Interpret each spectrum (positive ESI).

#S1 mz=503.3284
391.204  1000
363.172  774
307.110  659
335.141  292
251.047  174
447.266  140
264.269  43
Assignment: Precursor loses C4H8 to 447.266. Fragments: 391.204 C22H32O4P+, 363.172 C20H28O4P+. Tentatively bis(2,4-ditert-butylphenyl) ethyl phosphate, CCOP(=O)(Oc1ccc(C(C)(C)C)cc1C(C)(C)C)Oc1ccc(C(C)(C)C)cc1C(C)(C)C (C30H47O4P, [M+H]+). Likely class: Organic phosphoric acids and derivatives. It comes off at 2414 s.
Structure candidates for C30H47O4P [M+H]+, most likely first: bis(2,4-ditert-butylphenyl) ethyl phosphate, CCOP(=O)(Oc1ccc(C(C)(C)C)cc1C(C)(C)C)Oc1ccc(C(C)(C)C)cc1C(C)(C)C: 65% | other: 35%

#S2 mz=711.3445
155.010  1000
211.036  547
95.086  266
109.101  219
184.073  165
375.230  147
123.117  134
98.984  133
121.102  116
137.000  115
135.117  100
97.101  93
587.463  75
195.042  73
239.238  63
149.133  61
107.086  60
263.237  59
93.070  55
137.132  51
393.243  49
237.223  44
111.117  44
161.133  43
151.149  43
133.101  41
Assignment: Low-mass fragments fit 123.117 C9H15+, 109.101 C8H13+, 95.086 C7H11+. It comes off at 2450 s.

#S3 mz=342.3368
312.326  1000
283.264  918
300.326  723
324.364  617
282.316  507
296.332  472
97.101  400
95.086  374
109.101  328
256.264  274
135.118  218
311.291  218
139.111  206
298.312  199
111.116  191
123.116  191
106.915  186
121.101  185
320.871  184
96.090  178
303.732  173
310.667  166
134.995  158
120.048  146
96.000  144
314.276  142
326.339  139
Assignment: Precursor loses CH2O to 312.326, C2H2O to 300.326, C3H9N to 283.264, C2H4O2 to 282.316. Assigned ions: 312.326 C20H42NO+, 300.326 C19H42NO+, 283.264 C18H35O2+. Ion C21H44NO2+, likely [M+H]+ of C21H43NO2; structure open. It comes off at 2349 s.

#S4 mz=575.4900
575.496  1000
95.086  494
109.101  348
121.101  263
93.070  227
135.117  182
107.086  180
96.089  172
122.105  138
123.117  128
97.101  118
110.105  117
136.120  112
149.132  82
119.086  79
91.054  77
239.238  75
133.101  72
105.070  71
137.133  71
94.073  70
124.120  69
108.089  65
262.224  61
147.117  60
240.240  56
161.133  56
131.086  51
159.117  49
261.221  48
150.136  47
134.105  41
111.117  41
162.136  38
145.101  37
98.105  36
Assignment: Low-mass fragments fit 121.101 C9H13+, 109.101 C8H13+, 95.086 C7H11+. It comes off at 2455 s.

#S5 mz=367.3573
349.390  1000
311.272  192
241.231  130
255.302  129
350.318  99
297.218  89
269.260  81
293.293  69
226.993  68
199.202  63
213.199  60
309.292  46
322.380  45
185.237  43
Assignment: The ion is C24H47O2+. A better scan would help confirm this. Much of the strong signal is not assigned to this ion. It comes off at 2364 s.

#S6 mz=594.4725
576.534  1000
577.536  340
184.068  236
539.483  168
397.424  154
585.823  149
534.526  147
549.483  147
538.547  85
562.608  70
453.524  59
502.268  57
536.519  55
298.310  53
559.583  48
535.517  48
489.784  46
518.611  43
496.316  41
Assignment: Best ion formula, uncertain: C35H64NO6+. Much of the strong signal is not assigned to this ion. It comes off at 2378 s.

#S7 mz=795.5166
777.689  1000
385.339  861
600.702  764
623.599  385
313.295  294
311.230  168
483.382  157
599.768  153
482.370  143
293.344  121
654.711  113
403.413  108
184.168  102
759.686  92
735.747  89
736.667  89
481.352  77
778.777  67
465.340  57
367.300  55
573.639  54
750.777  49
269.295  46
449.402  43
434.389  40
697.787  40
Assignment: The ion is C44H76O10P+. A better scan would help confirm this. Much of the strong signal is not assigned to this ion. It comes off at 2401 s.

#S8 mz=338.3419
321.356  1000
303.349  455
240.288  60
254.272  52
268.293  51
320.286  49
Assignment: The ion is C22H44NO+. A better scan would help confirm this. Much of the strong signal is not assigned to this ion. It comes off at 2403 s.

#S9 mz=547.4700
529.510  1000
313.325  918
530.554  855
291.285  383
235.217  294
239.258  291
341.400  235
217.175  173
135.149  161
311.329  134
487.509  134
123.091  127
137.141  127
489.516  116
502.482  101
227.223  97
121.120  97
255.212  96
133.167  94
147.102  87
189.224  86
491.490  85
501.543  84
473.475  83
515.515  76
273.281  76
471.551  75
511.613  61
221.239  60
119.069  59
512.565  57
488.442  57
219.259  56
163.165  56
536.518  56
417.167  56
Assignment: The ion is C35H63O4+. A better scan would help confirm this. It comes off at 2377 s.

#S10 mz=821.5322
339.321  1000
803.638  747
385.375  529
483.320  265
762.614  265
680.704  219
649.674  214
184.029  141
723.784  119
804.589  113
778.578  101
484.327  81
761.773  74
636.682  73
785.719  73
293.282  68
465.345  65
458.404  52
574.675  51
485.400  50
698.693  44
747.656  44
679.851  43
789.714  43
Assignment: Best ion formula, uncertain: C46H78O10P+. A better scan would help confirm this. Much of the strong signal is not assigned to this ion. It comes off at 2413 s.

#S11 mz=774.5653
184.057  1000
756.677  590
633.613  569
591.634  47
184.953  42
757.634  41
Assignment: Best ion formula, uncertain: C42H81NO9P+. It comes off at 2404 s.

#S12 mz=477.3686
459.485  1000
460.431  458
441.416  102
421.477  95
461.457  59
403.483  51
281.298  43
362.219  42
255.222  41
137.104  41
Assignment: Best ion formula, uncertain: C28H49N2O4+. This ion alone may not settle the call. Much of the strong signal is not assigned to this ion. It comes off at 2365 s.

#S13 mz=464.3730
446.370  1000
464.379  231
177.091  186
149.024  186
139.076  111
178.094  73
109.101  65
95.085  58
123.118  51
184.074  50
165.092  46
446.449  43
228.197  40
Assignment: Low-mass fragments fit 123.118 C9H15+, 109.101 C8H13+. It comes off at 2413 s.

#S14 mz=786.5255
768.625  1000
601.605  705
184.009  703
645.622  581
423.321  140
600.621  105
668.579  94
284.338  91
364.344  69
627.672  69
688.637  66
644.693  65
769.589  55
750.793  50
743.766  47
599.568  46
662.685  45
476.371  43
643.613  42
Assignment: Best ion formula, uncertain: C42H77NO10P+. Much of the strong signal is not assigned to this ion. It comes off at 2407 s.

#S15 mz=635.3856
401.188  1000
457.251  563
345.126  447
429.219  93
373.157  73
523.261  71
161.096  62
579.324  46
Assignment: Candidate ion formulas, none certain: C39H56O5P+, score 0.13. It comes off at 2384 s.

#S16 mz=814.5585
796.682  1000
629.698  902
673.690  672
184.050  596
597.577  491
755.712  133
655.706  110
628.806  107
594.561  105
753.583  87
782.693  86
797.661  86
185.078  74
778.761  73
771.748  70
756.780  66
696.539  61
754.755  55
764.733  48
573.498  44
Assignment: Fragment formulas: 594.561 C41H72NO+, 573.498 C34H70O4P+. Best ion formula, uncertain: C44H81NO10P+. Much of the strong signal is not assigned to this ion. It comes off at 2349 s.

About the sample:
Species: Mus musculus; MERS coronavirus
MS platform: LTQ Orbitrap Velos
Treatment: icMERS-CoV MA1 infection, 5x10^4 pfu
Material: lung
Strain: C57BL/6J-hDPP4
Time: day 2
Method: lipidomics LC-MS/MS positive mode, LTQ Orbitrap Velos, HSS T3
Dose: 5x10^4 pfu
Project: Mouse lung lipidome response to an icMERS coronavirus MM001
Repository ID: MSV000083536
